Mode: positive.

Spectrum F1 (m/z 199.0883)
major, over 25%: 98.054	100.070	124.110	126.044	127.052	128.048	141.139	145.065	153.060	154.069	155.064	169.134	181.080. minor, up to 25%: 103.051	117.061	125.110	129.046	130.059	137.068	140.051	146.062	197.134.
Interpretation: Tentative composition C12H11N2O+. The call may need more than this one scan. Much of the strong signal is not assigned to this ion. RT = 9.8 min

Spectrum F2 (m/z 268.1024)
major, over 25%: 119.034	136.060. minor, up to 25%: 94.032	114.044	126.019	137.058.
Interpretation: [M+H]+ of C10H13N5O4; a weak lead is Adenosine, Nc1ncnc2c1ncn2C1OC(CO)C(O)C1O or something close to it. RT = 3.0 min.
Ranked candidates for C10H13N5O4 [M+H]+: 0.36 Adenosine, Nc1ncnc2c1ncn2C1OC(CO)C(O)C1O; 0.64 not listed
Fragment ions: 136.060 C4H10NO4+

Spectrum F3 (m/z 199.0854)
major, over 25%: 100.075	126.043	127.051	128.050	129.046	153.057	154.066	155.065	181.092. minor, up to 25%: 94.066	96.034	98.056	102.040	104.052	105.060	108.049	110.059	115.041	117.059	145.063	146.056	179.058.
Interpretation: Tentative composition C12H11N2O+. Much of the strong signal is not assigned to this ion. RT = 7.8 min

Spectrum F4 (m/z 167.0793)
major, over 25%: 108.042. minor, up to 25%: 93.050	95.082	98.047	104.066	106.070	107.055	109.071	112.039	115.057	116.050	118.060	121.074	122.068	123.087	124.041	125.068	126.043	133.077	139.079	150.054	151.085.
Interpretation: Tentative composition C6H12N2NaO2+. RT = 6.6 min.
Fragment ions: 108.042 C4H7NNaO+ loss of C2H5NO; 112.039 C5H6NO2+ loss of CH6NNa; 121.074 C5H10N2Na+ loss of CH2O2; 150.054 C6H9NNaO2+ loss of NH3

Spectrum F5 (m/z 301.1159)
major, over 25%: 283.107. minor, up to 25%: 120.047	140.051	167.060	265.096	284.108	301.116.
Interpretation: Tentatively 3,4,5-trihydroxy-1-(9H-pyrido[3,4-b]indol-1-yl)pentan-1-one, O=C(CC(O)C(O)CO)c1nccc2c1[nH]c1ccccc12 (C16H16N2O4, [M+H]+). RT = 10.6 min.
Ranked candidates for C16H16N2O4 [M+H]+: 0.51 3,4,5-trihydroxy-1-(9H-pyrido[3,4-b]indol-1-yl)pentan-1-one, O=C(CC(O)C(O)CO)c1nccc2c1[nH]c1ccccc12; 0.49 not listed
Fragment ions: 140.051 C10H6N+; 167.060 C11H7N2+; 283.107 C16H15N2O3+ loss of H2O; 301.116 C16H17N2O4+ (precursor)

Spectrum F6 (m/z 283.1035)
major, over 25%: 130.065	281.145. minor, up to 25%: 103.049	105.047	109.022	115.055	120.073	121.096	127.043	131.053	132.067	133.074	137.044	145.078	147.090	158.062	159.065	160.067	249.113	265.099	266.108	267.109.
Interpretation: Tentative composition C14H16N2NaO3+. This ion alone may not settle the call. RT = 8.0 min.
Fragment ions: 103.049 C3H7N2O2+; 115.055 C9H7+; 130.065 C9H8N+; 133.074 C6H10N2Na+; 147.090 C7H12N2Na+; 158.062 C10H8NO+

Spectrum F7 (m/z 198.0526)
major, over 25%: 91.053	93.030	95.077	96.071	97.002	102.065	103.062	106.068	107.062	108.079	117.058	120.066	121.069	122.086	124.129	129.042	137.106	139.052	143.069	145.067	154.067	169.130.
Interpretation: Composition C10H9NNaO2+; not identified further. This ion alone may not settle the call. Much of the strong signal is not assigned to this ion. RT = 12.4 min

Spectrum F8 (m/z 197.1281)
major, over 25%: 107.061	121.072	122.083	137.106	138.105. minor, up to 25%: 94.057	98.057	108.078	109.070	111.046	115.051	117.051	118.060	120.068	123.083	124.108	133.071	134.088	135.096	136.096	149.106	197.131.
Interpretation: Tentative composition C10H17N2O2+. Much of the strong signal is not assigned to this ion. RT = 11.6 min

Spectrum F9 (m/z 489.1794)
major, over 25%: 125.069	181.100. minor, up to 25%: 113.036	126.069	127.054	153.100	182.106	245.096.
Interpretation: Tentative composition C20H33N4O6S2+. RT = 2.2 min.
Ranked candidates for C10H16N2O3S [2M+H]+: 0.30 Cyclo(L-Pro-OMet), C[S+]([O-])CCC1NC(=O)C2CCCN2C1=O; 0.70 not listed
Fragment ions: 113.036 C4H5N2O2+; 127.054 C10H7+

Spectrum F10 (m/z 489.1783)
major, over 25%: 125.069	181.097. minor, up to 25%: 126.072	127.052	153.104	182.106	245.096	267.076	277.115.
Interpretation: Tentative composition C20H33N4O6S2+. RT = 5.5 min.
Ranked candidates for C10H16N2O3S [2M+H]+: 0.30 Cyclo(L-Pro-OMet), C[S+]([O-])CCC1NC(=O)C2CCCN2C1=O; 0.70 not listed
Fragment ions: 127.052 C5H7N2O2+; 153.104 C8H13N2O+; 181.097 C9H13N2O2+

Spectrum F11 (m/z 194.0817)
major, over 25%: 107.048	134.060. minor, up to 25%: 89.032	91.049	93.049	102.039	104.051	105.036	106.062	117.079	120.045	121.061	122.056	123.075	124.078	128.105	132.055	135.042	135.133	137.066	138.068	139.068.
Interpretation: Likely formula C10H11NO3 ([M+H]+, ion C10H12NO3+). RT = 8.2 min.
Fragment ions: 104.051 C7H6N+ loss of C3H6O3; 105.036 C7H5O+ loss of C3H7NO2; 107.048 C7H7O+ loss of C3H5NO2; 120.045 C7H6NO+ loss of C3H6O2; 134.060 C8H8NO+ loss of C2H4O2

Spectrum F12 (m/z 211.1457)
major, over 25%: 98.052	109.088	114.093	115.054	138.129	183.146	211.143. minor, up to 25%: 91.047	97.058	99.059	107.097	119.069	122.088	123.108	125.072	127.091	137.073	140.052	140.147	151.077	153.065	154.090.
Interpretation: [M+H]+ of C11H18N2O2; a weak lead is Cyclo(proline-leucine), CC(C)CC1NC(=O)C2CCCN2C1=O or something close to it. RT = 1.1 min.
Ranked candidates for C11H18N2O2 [M+H]+: 0.56 Cyclo(proline-leucine), CC(C)CC1NC(=O)C2CCCN2C1=O; 0.44 not listed
Fragment ions: 114.093 C6H12NO+ loss of C5H7NO; 115.054 C9H7+ loss of C2H12N2O2; 125.072 C6H9N2O+ loss of C5H10O; 137.073 C7H9N2O+ loss of C4H10O; 138.129 C9H16N+ loss of C2H3NO2; 151.077 C9H11O2+ loss of C2H8N2; 153.065 C7H9N2O2+ loss of C4H10; 211.143 C11H19N2O2+ (precursor)

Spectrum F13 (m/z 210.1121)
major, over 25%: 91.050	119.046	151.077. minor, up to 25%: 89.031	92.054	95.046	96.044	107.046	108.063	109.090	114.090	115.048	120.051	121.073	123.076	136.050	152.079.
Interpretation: Composition C11H16NO3+; not identified further. Much of the strong signal is not assigned to this ion. RT = 10.3 min

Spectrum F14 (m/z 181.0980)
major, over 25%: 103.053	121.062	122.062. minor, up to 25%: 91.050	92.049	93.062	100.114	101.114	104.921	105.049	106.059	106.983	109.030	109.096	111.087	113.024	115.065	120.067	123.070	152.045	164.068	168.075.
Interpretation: Tentative composition C9H13N2O2+. Much of the strong signal is not assigned to this ion. RT = 4.5 min

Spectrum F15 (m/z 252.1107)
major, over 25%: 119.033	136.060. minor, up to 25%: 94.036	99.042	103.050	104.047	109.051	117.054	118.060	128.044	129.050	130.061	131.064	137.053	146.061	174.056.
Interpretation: Tentatively Deoxyadenosine, Nc1ncnc2c1ncn2C1CC(O)C(CO)O1 (C10H13N5O3, [M+H]+). A better scan would help confirm this. RT = 4.4 min.
Ranked candidates for C10H13N5O3 [M+H]+: 0.51 Deoxyadenosine, Nc1ncnc2c1ncn2C1CC(O)C(CO)O1; 0.05 5'-deoxyadenosine, CC1OC(n2cnc3c(N)ncnc32)C(O)C1O; 0.44 not listed
Fragment ions: 103.050 C3H7N2O2+; 109.051 C4H5N4+; 117.054 C5H9O3+; 130.061 C4H8N3O2+; 136.060 C5H6N5+

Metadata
Organism or sample type: Streptomyces
Acquired on: GCT
This injection: material: bacterial culture isolated from marine sponge; setting: marine sponge-associated
Title: Streptomyces from around Sabang island
Repository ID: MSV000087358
